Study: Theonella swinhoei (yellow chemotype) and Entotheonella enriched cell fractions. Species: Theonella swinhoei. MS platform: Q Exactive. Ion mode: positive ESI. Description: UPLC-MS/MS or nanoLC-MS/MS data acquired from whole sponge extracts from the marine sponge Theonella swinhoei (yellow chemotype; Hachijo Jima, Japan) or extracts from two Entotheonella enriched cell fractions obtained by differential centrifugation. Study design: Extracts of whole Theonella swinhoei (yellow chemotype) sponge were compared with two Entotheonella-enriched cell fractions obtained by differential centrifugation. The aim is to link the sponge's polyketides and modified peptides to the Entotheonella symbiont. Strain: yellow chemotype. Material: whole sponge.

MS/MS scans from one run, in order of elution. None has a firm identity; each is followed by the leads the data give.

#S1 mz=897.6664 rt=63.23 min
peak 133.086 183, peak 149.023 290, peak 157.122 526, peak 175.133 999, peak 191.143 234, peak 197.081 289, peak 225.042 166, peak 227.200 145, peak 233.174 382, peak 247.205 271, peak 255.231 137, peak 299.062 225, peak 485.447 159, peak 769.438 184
No confident match or formula.

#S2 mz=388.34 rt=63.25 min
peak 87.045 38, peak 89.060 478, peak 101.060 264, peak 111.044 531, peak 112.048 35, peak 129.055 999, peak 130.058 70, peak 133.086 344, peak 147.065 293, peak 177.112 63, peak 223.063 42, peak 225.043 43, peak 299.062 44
Small ions: 111.044 C6H7O2+, 101.060 C5H9O2+, 89.060 C4H9O2+. Commonly read as 89.060 (polyethylene glycol unit), though other structures fit.

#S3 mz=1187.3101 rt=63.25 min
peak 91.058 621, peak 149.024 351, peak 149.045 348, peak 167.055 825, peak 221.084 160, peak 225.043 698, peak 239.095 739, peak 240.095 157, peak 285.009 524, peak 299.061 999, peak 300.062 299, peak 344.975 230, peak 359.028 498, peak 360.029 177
Reads as siloxane background ion.

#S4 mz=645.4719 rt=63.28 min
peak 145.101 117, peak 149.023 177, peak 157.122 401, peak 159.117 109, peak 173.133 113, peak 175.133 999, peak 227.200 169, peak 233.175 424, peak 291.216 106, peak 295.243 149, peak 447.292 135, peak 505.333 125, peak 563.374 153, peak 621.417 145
Unknown.

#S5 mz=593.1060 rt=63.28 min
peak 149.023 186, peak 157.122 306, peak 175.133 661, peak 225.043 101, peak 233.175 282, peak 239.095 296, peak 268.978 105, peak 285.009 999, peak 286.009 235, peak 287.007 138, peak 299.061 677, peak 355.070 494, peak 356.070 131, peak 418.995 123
Reads as siloxane background ion.

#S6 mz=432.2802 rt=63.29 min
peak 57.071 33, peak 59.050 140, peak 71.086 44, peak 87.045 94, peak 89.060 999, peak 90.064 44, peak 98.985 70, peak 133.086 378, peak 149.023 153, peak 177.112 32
Small ions: 89.060 C4H9O2+, 87.045 C4H7O2+, 59.050 C3H7O+. Commonly read as 89.060 (polyethylene glycol unit), though other structures fit.

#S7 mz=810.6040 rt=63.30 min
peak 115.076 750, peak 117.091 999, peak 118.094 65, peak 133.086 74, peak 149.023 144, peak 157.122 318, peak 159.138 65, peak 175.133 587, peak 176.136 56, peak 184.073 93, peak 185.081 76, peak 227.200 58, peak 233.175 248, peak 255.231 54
Small ions: 117.091 C6H13O2+, 115.076 C6H11O2+.

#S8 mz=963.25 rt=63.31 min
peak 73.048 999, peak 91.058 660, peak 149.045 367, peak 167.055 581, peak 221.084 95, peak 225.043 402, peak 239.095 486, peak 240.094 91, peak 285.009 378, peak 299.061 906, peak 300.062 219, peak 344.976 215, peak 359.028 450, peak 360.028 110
Reads as siloxane background ion.

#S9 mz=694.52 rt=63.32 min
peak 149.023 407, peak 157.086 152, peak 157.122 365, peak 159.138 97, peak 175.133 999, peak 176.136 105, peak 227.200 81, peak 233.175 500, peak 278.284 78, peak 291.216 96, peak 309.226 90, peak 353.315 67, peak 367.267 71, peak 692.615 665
Small ions: 157.086 C8H13O3+.

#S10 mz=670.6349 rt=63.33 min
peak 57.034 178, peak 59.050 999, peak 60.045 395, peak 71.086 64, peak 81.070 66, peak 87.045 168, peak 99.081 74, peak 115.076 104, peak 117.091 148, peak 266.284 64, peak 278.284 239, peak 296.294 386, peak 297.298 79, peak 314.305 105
Small ions: 117.091 C6H13O2+, 115.076 C6H11O2+, 99.081 C6H11O+, 87.045 C4H7O2+, 81.070 C6H9+, 71.086 C5H11+, 60.045 C2H6NO+, 59.050 C3H7O+, 57.034 C3H5O+.

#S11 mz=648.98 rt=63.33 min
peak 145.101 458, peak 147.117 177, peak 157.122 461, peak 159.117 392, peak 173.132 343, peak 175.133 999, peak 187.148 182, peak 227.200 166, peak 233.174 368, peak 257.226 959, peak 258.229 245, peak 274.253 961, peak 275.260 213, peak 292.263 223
Small ions: 147.117 C11H15+.

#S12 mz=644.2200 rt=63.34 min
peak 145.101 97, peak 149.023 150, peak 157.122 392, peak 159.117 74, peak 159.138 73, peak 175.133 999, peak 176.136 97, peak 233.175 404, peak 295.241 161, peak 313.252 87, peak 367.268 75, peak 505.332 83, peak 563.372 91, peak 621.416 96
Unassigned.

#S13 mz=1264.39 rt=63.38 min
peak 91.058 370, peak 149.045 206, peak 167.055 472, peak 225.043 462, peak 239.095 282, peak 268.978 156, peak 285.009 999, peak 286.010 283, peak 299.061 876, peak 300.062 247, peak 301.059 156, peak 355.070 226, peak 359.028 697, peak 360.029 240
Reads as siloxane background ion.

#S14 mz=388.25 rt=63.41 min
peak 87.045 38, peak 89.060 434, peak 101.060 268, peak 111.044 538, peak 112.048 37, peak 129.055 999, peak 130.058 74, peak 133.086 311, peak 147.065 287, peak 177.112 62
Small ions: 129.055 C6H9O3+, 111.044 C6H7O2+, 101.060 C5H9O2+, 89.060 C4H9O2+. Commonly read as 89.060 (polyethylene glycol unit), though other structures fit.

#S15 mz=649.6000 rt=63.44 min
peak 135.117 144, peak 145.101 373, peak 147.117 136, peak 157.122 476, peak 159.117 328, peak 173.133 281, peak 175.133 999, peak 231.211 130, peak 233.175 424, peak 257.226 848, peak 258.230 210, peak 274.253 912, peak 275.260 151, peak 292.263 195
No confident match or formula.
